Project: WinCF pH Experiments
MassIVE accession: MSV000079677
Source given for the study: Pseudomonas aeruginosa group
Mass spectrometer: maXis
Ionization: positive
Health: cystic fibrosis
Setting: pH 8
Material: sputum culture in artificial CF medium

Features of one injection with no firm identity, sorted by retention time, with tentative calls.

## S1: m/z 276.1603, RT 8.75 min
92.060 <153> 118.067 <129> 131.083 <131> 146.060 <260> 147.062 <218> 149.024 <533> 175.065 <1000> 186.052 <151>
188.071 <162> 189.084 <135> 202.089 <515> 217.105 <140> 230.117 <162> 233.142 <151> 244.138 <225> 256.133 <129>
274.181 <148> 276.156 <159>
No formula scored well. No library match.

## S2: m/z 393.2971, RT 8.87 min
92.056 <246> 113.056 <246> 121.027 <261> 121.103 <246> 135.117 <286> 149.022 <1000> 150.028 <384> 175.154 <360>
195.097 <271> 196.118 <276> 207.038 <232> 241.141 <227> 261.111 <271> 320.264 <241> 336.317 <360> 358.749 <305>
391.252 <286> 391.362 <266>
Ion formula probably C22H42NaO4+. This scan alone may not settle the call. Some main peaks are unassigned, so the spectrum may be mixed.

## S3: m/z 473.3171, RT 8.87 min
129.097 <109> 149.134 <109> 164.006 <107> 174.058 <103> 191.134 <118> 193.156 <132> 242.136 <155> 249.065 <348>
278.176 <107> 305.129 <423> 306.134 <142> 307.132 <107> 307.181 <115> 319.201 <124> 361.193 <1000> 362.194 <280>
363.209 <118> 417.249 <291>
Ion formula C29H46O3P+; adduct and structure open. This scan alone may not settle the call. Some main peaks are unassigned, so the spectrum may be mixed.

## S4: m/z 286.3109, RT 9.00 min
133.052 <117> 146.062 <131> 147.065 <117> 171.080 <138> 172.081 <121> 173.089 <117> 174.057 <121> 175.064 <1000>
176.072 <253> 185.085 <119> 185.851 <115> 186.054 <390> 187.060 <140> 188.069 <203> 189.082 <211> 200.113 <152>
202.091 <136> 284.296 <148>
Ion formula probably C18H40NO+. Some main peaks are unassigned, so the spectrum may be mixed.

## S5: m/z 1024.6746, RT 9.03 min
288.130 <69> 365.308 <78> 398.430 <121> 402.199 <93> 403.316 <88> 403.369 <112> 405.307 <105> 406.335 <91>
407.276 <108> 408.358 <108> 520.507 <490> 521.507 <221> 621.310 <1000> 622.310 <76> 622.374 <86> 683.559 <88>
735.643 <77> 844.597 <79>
C52H98NO18+; most likely C52H97NO18 as [M+H]+. No structure assigned. Estimated probability 0.75.
Chance of each structure for C52H97NO18 [M+H]+: 14% CCCCCCCCCCCCCC=CC(O)C(COC1OC(CO)C(OC2OC(CO)C(OC3OC(CO)C(O)C(O)C3O)C(O)C2O)C(O)C1O)NC(=O)CCCCCCCCCCCCCCC | 86% none of these
Assigned peaks: 621.310: C29H49O14+ | 407.276: C24H39O5+ | 402.199: C15H32NO11+ | 288.130: C9H22NO9+

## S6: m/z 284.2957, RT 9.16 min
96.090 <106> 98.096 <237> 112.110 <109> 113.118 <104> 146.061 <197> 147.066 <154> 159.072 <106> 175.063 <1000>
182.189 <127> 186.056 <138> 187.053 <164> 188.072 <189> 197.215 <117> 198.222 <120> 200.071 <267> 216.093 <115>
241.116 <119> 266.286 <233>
Ion formula probably C18H38NO+. Some main peaks are unassigned, so the spectrum may be mixed.

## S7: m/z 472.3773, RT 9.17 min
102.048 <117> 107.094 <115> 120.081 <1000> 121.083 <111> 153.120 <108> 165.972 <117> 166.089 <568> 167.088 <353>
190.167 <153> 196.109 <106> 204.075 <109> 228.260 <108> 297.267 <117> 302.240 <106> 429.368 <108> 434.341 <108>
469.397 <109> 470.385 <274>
Ion formula probably C30H50NO3+. Some main peaks are unassigned, so the spectrum may be mixed.

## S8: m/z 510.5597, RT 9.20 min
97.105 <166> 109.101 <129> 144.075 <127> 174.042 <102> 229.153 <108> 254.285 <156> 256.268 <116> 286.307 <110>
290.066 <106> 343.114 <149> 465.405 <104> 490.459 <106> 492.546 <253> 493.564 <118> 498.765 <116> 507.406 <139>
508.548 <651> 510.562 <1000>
Ion formula probably C34H72NO+.

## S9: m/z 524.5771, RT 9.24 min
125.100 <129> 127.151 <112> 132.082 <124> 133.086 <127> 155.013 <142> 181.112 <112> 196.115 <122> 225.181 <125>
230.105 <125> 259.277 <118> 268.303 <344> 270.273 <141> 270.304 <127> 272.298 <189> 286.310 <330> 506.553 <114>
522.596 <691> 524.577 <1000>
Ion formula probably C35H74NO+. Some main peaks are unassigned, so the spectrum may be mixed.

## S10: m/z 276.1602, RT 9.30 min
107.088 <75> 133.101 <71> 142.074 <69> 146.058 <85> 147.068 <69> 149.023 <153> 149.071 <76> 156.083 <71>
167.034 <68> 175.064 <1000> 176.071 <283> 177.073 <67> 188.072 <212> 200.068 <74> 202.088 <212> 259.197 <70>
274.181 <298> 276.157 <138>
C16H22NO3+; most likely C16H21NO3 as [M+H]+. No structure assigned. Estimated probability 0.88.
Assigned peaks: 276.157: precursor | 176.071: C10H10NO2+ | 175.064: C10H9NO2+• | 149.023: C8H5O3+ | 133.101: C10H13+

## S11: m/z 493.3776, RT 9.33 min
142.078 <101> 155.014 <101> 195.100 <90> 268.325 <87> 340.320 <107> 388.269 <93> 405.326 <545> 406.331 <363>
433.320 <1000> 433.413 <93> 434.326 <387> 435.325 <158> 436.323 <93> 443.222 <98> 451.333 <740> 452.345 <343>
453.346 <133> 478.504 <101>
Tentative formulas, best first: C32H49N2O2+, score 0.17. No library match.

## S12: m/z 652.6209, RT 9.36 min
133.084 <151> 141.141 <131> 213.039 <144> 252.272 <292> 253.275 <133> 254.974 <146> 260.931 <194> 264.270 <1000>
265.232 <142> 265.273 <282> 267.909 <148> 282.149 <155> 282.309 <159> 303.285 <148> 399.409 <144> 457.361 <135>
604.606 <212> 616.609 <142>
Ion formula probably C41H82NO4+. This scan alone may not settle the call. Some main peaks are unassigned, so the spectrum may be mixed.

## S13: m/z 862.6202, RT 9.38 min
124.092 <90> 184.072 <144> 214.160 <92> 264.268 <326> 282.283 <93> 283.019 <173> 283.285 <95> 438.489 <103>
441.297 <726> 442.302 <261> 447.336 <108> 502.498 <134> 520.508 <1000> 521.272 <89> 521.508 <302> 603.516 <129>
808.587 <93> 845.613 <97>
C46H88NO13+; most likely C46H87NO13 as [M+H]+. No structure assigned. Estimated probability 0.75.
Assigned peaks: 603.516: C35H71O7+ | 520.508: C34H66NO2+ | 502.498: C34H64NO+ | 447.336: C27H45NO4+• | 441.297: C28H41O4+ | 264.268: C18H34N+ | 184.072: C9H12O4+•

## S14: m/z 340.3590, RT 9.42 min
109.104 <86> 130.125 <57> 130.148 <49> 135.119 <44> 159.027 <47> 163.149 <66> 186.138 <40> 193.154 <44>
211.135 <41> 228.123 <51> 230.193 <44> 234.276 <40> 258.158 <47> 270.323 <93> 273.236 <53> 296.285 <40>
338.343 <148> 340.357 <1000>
Ion formula probably C22H46NO+. This scan alone may not settle the call.

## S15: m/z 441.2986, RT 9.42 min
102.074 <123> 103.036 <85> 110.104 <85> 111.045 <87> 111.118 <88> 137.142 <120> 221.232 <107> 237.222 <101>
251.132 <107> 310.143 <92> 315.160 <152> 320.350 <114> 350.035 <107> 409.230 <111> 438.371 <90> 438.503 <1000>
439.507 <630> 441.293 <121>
Ion formula probably C26H42NaO4+. This ion alone may not settle the call. Some main peaks are unassigned, so the spectrum may be mixed.
